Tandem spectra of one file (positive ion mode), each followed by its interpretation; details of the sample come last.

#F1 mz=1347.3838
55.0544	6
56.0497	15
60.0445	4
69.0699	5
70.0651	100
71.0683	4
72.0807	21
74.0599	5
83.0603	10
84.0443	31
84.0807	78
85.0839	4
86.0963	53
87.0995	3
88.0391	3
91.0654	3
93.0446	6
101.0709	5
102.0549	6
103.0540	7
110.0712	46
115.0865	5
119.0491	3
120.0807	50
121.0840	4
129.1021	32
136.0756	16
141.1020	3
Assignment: Low-mass fragments fit 136.0756 C8H10NO+, 129.1021 C6H13N2O+, 120.0807 C8H10N+, 110.0712 C5H8N3+, 103.0540 C8H7+, 102.0549 C4H8NO2+, 93.0446 C5H5N2+, 86.0963 C5H12N+, 84.0807 C5H10N+, 84.0443 C4H6NO+, 83.0603 C4H7N2+, 72.0807 C4H10N+, 70.0651 C4H8N+, 56.0497 C3H6N+, 55.0544 C4H7+. Possible markers: 136.0756 (tyrosine immonium), 120.0807 (phenylalanine immonium), 110.0712 (histidine immonium). It comes off at 4.7 min.

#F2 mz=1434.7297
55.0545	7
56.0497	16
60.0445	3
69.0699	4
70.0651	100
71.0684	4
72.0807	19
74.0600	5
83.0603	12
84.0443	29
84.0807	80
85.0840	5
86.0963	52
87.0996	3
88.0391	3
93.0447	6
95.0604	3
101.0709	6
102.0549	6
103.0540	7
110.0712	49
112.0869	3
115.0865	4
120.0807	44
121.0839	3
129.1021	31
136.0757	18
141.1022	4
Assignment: Ion formula probably C72H100N13O18+. This ion alone may not settle the call. It comes off at 4.7 min.
Assigned peaks: 141.1022: C7H13N2O+ | 136.0757: C8H10NO+ | 129.1021: C6H13N2O+ | 120.0807: C8H10N+ | 115.0865: C5H11N2O+ | 110.0712: C5H8N3+ | 103.0540: C8H7+ | 102.0549: C4H8NO2+ | 101.0709: C4H9N2O+ | 93.0447: C5H5N2+ | 86.0963: C5H12N+ | 84.0807: C5H10N+ | 84.0443: C4H6NO+ | 83.0603: C4H7N2+ | 74.0600: C3H8NO+ | 72.0807: C4H10N+ | 70.0651: C4H8N+ | 69.0699: C5H9+ | 56.0497: C3H6N+ | 55.0545: C4H7+

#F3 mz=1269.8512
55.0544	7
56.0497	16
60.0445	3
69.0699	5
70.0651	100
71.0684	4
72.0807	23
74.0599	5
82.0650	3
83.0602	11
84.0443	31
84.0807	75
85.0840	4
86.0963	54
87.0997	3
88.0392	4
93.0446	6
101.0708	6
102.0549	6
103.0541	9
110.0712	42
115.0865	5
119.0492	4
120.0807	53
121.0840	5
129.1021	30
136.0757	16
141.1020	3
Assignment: Low-mass fragments fit 136.0757 C8H10NO+, 129.1021 C6H13N2O+, 120.0807 C8H10N+, 110.0712 C5H8N3+, 103.0541 C8H7+, 102.0549 C4H8NO2+, 101.0708 C4H9N2O+, 93.0446 C5H5N2+, 86.0963 C5H12N+, 84.0807 C5H10N+, 84.0443 C4H6NO+, 83.0602 C4H7N2+, 72.0807 C4H10N+, 70.0651 C4H8N+, 56.0497 C3H6N+, 55.0544 C4H7+. Possible markers: 136.0757 (tyrosine immonium), 120.0807 (phenylalanine immonium), 110.0712 (histidine immonium). It comes off at 4.7 min.

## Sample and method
Organism or sample type: Mus musculus
Acquired on: Q Exactive
Preparation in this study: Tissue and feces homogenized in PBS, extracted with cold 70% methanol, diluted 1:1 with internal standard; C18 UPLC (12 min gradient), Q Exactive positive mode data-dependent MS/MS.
Genotype: wild type
Extract: 70% methanol
Material: blood serum
Project: BAAT knockout mouse metabolome
